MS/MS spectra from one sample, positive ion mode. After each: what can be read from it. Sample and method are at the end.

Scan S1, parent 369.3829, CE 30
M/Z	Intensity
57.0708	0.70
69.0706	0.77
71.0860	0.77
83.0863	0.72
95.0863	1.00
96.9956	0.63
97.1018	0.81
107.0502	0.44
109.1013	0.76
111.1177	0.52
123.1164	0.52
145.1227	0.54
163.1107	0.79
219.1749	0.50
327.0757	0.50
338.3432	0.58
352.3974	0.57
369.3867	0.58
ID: Tentative composition C23H49N2O+. The call may need more than this one scan. Confidence 0.73. Eluted at 1016 s.
Peak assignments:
  m/z 369.3867 precursor
  m/z 338.3432 C22H44NO+ loss of CH5N
  m/z 123.1164 C9H15+
  m/z 111.1177 C8H15+
  m/z 109.1013 C8H13+
  m/z 97.1018 C7H13+
  m/z 95.0863 C7H11+
  m/z 83.0863 C6H11+
  m/z 71.0860 C5H11+
  m/z 69.0706 C5H9+
  m/z 57.0708 C4H9+
Structure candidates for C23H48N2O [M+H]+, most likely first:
  Stearamidopropyl dimethylamine, CCCCCCCCCCCCCCCCCC(=O)NCCCN(C)C: 44%
  N-[3-(dimethylamino)propyl]-16-methylheptadecanamide, CC(C)CCCCCCCCCCCCCCC(=O)NCCCN(C)C: 6%
  something else: 50%

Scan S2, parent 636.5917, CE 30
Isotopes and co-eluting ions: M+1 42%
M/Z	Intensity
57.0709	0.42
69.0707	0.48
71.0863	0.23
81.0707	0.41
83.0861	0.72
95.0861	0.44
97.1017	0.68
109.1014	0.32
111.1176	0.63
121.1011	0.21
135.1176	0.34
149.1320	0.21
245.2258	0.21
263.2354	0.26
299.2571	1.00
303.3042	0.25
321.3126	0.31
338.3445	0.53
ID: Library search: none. No formula scored well. By mass alone: 135.1176 C10H15+, 111.1176 C8H15+, 109.1014 C8H13+, 97.1017 C7H13+, 95.0861 C7H11+, 83.0861 C6H11+. Eluted at 1016 s.

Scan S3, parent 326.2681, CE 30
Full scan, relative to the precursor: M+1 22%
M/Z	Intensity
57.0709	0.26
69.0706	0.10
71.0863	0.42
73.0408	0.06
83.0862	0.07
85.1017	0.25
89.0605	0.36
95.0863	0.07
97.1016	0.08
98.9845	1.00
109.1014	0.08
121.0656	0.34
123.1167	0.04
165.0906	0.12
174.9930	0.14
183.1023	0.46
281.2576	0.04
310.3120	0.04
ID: Likely formula C19H32O3 ([M+NH4]+, ion C19H36NO3+). Confidence 0.96. Eluted at 1017 s.
Peak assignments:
  m/z 183.1023 C10H15O3+ loss of C9H21N
  m/z 165.0906 C10H13O2+ loss of C9H23NO
  m/z 121.0656 C8H9O+
  m/z 109.1014 C8H13+
  m/z 97.1016 C7H13+
  m/z 95.0863 C7H11+
  m/z 85.1017 C6H13+
  m/z 83.0862 C6H11+
  m/z 71.0863 C5H11+
  m/z 69.0706 C5H9+
  m/z 57.0709 C4H9+

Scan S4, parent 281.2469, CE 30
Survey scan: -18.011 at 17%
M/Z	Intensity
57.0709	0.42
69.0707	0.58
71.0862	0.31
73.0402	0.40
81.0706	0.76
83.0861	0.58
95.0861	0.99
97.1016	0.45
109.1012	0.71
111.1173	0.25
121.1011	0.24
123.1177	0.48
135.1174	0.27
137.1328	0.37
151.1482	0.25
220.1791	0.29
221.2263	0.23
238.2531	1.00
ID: Ion formula C18H33O2+; adduct and structure open. Confidence 1.00. Eluted at 1017 s.
Peak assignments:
  m/z 221.2263 C16H29+ loss of C2H4O2
  m/z 151.1482 C11H19+ loss of C7H14O2
  m/z 137.1328 C10H17+ loss of C8H16O2
  m/z 135.1174 C10H15+ loss of C8H18O2
  m/z 123.1177 C9H15+ loss of C9H18O2
  m/z 121.1011 C9H13+ loss of C9H20O2
  m/z 111.1173 C8H15+ loss of C10H18O2
  m/z 109.1012 C8H13+ loss of C10H20O2
  m/z 97.1016 C7H13+ loss of C11H20O2
  m/z 95.0861 C7H11+ loss of C11H22O2
  m/z 83.0861 C6H11+ loss of C12H22O2
  m/z 81.0706 C6H9+
  m/z 71.0862 C5H11+
  m/z 69.0707 C5H9+
  m/z 57.0709 C4H9+

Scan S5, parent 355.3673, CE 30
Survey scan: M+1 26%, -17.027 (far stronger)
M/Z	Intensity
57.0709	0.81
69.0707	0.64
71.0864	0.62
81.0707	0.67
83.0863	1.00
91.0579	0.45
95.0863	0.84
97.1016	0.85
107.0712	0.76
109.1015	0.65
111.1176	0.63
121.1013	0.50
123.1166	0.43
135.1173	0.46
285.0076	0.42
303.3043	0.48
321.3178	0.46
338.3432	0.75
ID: Likely formula C22H43NO ([M+NH4]+, ion C22H47N2O+). Confidence 0.78. Eluted at 1018 s.
Peak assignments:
  m/z 338.3432 C22H44NO+ loss of NH3
  m/z 135.1173 C10H15+
  m/z 123.1166 C9H15+
  m/z 121.1013 C9H13+
  m/z 111.1176 C8H15+
  m/z 109.1015 C8H13+
  m/z 97.1016 C7H13+
  m/z 95.0863 C7H11+
  m/z 83.0863 C6H11+
  m/z 81.0707 C6H9+
  m/z 71.0864 C5H11+
  m/z 69.0707 C5H9+
  m/z 57.0709 C4H9+

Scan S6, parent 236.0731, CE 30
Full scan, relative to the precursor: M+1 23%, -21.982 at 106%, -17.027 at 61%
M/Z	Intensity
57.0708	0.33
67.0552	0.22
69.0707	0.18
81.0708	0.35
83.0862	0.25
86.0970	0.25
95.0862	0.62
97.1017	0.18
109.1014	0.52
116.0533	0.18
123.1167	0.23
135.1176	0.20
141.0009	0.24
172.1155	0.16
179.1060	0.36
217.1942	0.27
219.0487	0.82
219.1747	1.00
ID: Tentative composition C12H14NO2S+. Eluted at 1019 s.

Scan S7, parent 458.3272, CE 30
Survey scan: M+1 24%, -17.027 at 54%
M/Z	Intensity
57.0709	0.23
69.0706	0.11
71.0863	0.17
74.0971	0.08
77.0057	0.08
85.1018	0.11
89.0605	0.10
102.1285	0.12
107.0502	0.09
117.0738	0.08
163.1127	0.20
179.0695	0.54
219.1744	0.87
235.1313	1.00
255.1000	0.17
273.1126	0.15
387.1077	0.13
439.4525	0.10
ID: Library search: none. No formula scored well. By mass alone: 163.1127 C11H15O+, 102.1285 C6H16N+, 89.0605 C4H9O2+, 85.1018 C6H13+, 74.0971 C4H12N+. Eluted at 1019 s.

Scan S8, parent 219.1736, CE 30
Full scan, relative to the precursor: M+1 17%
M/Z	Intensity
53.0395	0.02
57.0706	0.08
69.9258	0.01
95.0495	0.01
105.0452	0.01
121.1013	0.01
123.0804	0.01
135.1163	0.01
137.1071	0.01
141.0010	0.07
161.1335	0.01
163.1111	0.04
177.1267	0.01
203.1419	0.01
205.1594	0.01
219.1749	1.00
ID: Tentative composition C15H23O+. Eluted at 1020 s.

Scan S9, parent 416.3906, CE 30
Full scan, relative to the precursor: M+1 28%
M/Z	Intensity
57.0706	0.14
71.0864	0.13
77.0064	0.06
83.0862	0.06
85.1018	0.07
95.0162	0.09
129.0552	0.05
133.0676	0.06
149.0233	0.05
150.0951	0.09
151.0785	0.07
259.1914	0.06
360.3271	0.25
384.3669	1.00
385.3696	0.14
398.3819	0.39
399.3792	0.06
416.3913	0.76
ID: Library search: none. Formula candidates: C25H54NOS+, score 0.18. Neutral losses: H2O to 398.3819, CH4O to 384.3669. By mass alone: 129.0552 C6H9O3+, 85.1018 C6H13+, 83.0862 C6H11+. Eluted at 1020 s.

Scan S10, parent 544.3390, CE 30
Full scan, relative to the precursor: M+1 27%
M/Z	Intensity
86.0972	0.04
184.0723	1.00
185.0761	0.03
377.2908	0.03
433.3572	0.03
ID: Ion formula C28H51NO7P+; adduct and structure open. Eluted at 1020 s.

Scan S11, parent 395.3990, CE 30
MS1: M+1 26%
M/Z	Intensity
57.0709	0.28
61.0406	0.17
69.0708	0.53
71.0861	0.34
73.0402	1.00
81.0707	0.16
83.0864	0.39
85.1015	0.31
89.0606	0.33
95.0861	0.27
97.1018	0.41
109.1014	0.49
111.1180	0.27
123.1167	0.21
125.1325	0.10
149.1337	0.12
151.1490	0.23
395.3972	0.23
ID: Tentative composition C25H51N2O+. Confidence 0.51. Eluted at 1021 s.
Peak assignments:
  m/z 395.3972 precursor
  m/z 151.1490 C11H19+
  m/z 149.1337 C11H17+
  m/z 125.1325 C9H17+
  m/z 123.1167 C9H15+
  m/z 111.1180 C8H15+
  m/z 109.1014 C8H13+
  m/z 97.1018 C7H13+
  m/z 95.0861 C7H11+
  m/z 85.1015 C6H13+
  m/z 83.0864 C6H11+
  m/z 81.0707 C6H9+
  m/z 73.0402 C2H5N2O+
  m/z 71.0861 C5H11+
  m/z 69.0708 C5H9+
  m/z 57.0709 C4H9+

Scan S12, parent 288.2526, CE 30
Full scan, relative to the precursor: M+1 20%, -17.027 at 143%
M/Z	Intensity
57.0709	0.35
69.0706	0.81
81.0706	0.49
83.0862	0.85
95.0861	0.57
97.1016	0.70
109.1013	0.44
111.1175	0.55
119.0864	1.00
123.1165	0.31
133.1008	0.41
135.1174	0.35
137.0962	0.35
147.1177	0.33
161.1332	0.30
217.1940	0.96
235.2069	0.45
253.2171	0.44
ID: Likely formula C16H30O3 ([M+NH4]+, ion C16H34NO3+). Confidence 0.75. Eluted at 1021 s.
Peak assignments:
  m/z 253.2171 C16H29O2+ loss of H2O + NH3
  m/z 235.2069 C16H27O+ loss of 2 H2O + NH3
  m/z 147.1177 C11H15+ loss of C5H19NO3
  m/z 137.0962 C9H13O+ loss of C7H21NO2
  m/z 135.1174 C10H15+ loss of C6H19NO3
  m/z 133.1008 C10H13+ loss of C6H21NO3
  m/z 123.1165 C9H15+ loss of C7H19NO3
  m/z 119.0864 C9H11+ loss of C7H23NO3
  m/z 111.1175 C8H15+ loss of C8H19NO3
  m/z 109.1013 C8H13+ loss of C8H21NO3
  m/z 97.1016 C7H13+ loss of C9H21NO3
  m/z 95.0861 C7H11+ loss of C9H23NO3
  m/z 83.0862 C6H11+
  m/z 81.0706 C6H9+
  m/z 69.0706 C5H9+
  m/z 57.0709 C4H9+

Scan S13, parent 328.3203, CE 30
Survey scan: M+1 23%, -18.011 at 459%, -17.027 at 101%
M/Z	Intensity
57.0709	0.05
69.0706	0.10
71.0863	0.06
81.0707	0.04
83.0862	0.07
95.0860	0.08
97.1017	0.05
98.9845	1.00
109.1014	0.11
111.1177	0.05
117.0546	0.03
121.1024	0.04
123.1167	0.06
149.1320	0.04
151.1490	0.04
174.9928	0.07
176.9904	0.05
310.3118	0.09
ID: Ion formula C20H42NO2+; adduct and structure open. Some main peaks are unassigned, so the spectrum may be mixed. Eluted at 1022 s.

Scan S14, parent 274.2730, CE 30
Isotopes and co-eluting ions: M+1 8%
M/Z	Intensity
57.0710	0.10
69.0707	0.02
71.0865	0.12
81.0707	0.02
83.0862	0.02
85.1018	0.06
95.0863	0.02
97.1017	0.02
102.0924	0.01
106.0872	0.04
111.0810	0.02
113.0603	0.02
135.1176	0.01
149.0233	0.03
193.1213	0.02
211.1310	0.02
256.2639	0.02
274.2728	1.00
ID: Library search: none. No formula scored well. Neutral losses: H2O to 256.2639. By mass alone: 85.1018 C6H13+. Eluted at 1023 s.

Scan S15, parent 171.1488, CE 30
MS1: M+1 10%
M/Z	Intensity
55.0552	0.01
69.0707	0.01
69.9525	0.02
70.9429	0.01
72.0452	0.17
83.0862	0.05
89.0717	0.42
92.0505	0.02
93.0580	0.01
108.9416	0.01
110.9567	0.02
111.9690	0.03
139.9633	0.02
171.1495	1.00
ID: Tentatively 3-Cyclohexyl-1,1-dimethylurea, CN(C)C(=O)NC1CCCCC1 (C9H18N2O, [M+H]+). Confidence 0.64. Eluted at 1023 s.
Peak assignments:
  m/z 171.1495 precursor
  m/z 92.0505 C6H6N+ loss of C3H13NO
  m/z 89.0717 C3H9N2O+ loss of C6H10
  m/z 83.0862 C6H11+ loss of C3H8N2O
  m/z 72.0452 C3H6NO+ loss of C6H13N
Structure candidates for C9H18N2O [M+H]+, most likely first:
  3-Cyclohexyl-1,1-dimethylurea, CN(C)C(=O)NC1CCCCC1: 64%
  something else: 36%

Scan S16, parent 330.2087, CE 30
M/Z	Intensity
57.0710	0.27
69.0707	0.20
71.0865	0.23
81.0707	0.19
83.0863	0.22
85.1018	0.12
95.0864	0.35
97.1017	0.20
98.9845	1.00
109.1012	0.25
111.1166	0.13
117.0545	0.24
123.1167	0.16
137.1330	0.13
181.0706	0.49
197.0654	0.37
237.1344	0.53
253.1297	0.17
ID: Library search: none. No formula scored well. By mass alone: 137.1330 C10H17+, 109.1012 C8H13+, 97.1017 C7H13+, 95.0864 C7H11+, 85.1018 C6H13+, 83.0863 C6H11+. Eluted at 1023 s.

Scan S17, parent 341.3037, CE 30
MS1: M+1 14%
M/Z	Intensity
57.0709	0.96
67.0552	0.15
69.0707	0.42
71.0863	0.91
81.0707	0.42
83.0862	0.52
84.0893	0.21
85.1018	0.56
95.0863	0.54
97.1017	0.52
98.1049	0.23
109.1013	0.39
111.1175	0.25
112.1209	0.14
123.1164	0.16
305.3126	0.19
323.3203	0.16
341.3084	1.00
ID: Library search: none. No formula scored well. By mass alone: 111.1175 C8H15+, 109.1013 C8H13+, 97.1017 C7H13+, 95.0863 C7H11+, 85.1018 C6H13+, 83.0862 C6H11+. Eluted at 1023 s.

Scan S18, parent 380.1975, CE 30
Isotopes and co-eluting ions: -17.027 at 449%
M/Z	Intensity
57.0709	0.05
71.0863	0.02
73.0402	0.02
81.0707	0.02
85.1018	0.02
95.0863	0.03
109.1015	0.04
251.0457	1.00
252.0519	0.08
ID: Tentative composition C20H31NO4P+. Eluted at 1025 s.

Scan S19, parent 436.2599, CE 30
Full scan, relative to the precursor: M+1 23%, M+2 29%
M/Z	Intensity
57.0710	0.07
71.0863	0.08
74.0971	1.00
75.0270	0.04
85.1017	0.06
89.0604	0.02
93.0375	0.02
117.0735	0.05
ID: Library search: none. No formula scored well. By mass alone: 85.1017 C6H13+, 74.0971 C4H12N+. Eluted at 1025 s.

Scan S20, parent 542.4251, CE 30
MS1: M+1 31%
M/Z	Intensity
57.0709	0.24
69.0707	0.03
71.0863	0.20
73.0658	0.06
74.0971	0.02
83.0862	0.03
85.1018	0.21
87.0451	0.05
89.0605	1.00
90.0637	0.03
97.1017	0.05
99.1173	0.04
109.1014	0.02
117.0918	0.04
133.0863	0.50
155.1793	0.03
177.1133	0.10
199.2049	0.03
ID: [M+NH4]+ of C27H56O9; a weak lead is CCCCCCCCCCCOCCOCCOCCOCCOCCOCCOCCOCCO or something close to it. Confidence 0.60. Eluted at 1025 s.
Peak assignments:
  m/z 177.1133 C8H17O4+
  m/z 133.0863 C6H13O3+
  m/z 117.0918 C6H13O2+
  m/z 97.1017 C7H13+
  m/z 89.0605 C4H9O2+
  m/z 87.0451 C4H7O2+
  m/z 85.1018 C6H13+
  m/z 73.0658 C4H9O+
  m/z 71.0863 C5H11+
  m/z 57.0709 C4H9+
Structure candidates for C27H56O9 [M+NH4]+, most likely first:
  CCCCCCCCCCCOCCOCCOCCOCCOCCOCCOCCOCCO: 60%
  something else: 40%

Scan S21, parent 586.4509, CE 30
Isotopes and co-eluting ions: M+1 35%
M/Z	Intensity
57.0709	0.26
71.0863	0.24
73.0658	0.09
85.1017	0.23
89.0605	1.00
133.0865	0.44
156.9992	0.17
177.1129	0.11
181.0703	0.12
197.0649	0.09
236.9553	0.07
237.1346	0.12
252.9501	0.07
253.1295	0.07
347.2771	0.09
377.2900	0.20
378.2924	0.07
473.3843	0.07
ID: Likely formula C29H60O10 ([M+NH4]+, ion C29H64NO10+). Confidence 0.87. Eluted at 1026 s.
Peak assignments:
  m/z 473.3843 C27H53O6+ loss of C2H11NO4
  m/z 253.1295 C10H21O7+
  m/z 237.1346 C10H21O6+
  m/z 177.1129 C8H17O4+
  m/z 156.9992 C2H5O8+
  m/z 133.0865 C6H13O3+
  m/z 89.0605 C4H9O2+
  m/z 85.1017 C6H13+
  m/z 73.0658 C4H9O+
  m/z 71.0863 C5H11+
  m/z 57.0709 C4H9+
Structure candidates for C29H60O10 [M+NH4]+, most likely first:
  CCCCCCCCCCCOCCOCCOCCOCCOCCOCCOCCOCCOCCO: 48%
  something else: 52%

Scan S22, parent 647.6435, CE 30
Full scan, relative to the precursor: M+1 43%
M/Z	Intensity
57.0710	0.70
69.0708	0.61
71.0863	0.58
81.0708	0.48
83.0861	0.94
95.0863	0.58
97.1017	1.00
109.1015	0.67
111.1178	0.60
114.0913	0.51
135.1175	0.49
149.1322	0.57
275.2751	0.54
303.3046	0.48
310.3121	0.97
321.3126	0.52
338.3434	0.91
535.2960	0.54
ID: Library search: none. Formula candidates: C42H83N2O2+, score 0.57. Assuming C42H83N2O2+: peaks explained: 338.3434 C22H44NO+, 310.3121 C20H40NO+, 275.2751 C20H35+, 149.1322 C11H17+, 135.1175 C10H15+, 114.0913 C6H12NO+, 111.1178 C8H15+, 109.1015 C8H13+, 97.1017 C7H13+, 95.0863 C7H11+, 83.0861 C6H11+, 81.0708 C6H9+, 71.0863 C5H11+, 69.0708 C5H9+, 57.0710 C4H9+. Eluted at 1026 s.

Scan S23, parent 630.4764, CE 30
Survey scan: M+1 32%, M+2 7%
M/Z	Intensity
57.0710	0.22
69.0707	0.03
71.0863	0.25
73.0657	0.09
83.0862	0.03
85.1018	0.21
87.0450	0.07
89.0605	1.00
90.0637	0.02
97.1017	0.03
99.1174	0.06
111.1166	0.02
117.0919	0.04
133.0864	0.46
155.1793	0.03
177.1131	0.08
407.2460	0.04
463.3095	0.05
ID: [M+NH4]+ of C31H64O11; a weak lead is CCCCCCCCCCCOCCOCCOCCOCCOCCOCCOCCOCCOCCOCCO or something close to it. Confidence 0.60. Eluted at 1027 s.
Peak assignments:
  m/z 177.1131 C8H17O4+
  m/z 133.0864 C6H13O3+
  m/z 117.0919 C6H13O2+
  m/z 99.1174 C7H15+
  m/z 89.0605 C4H9O2+
  m/z 87.0450 C4H7O2+
  m/z 85.1018 C6H13+
  m/z 73.0657 C4H9O+
  m/z 71.0863 C5H11+
  m/z 57.0710 C4H9+
Structure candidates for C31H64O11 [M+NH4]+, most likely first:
  CCCCCCCCCCCOCCOCCOCCOCCOCCOCCOCCOCCOCCOCCO: 60%
  something else: 40%

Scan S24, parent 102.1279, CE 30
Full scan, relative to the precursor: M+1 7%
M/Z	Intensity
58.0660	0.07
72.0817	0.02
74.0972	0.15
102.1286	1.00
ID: Likely Triethylamine, CCN(CC)CC (C6H15N, [M+H]+). Confidence 0.77. Eluted at 1027 s.
Peak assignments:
  m/z 102.1286 precursor
  m/z 74.0972 C4H12N+ loss of C2H4
  m/z 72.0817 C4H10N+ loss of C2H6
  m/z 58.0660 C3H8N+ loss of C3H8
Structure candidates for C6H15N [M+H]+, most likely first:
  Triethylamine, CCN(CC)CC: 77%
  something else: 23%

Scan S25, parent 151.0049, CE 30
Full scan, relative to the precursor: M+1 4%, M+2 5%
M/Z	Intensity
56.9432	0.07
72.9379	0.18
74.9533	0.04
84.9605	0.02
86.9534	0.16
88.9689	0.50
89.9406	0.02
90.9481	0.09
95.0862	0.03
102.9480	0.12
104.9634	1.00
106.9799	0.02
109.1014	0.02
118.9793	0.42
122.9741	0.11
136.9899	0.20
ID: Likely inorganic or metal-containing ion. Confidence 0.80. Eluted at 1027 s.

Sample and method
Species: Homo sapiens
Mass spectrometer: Agilent 6545 QTOF
Preparation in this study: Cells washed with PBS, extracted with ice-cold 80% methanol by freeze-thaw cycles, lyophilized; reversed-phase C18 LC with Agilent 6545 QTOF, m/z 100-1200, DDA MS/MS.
Strain: MDA-MB-231
Material: breast cancer cells
Genotype: control (empty vector)
Extract: 80% methanol
Run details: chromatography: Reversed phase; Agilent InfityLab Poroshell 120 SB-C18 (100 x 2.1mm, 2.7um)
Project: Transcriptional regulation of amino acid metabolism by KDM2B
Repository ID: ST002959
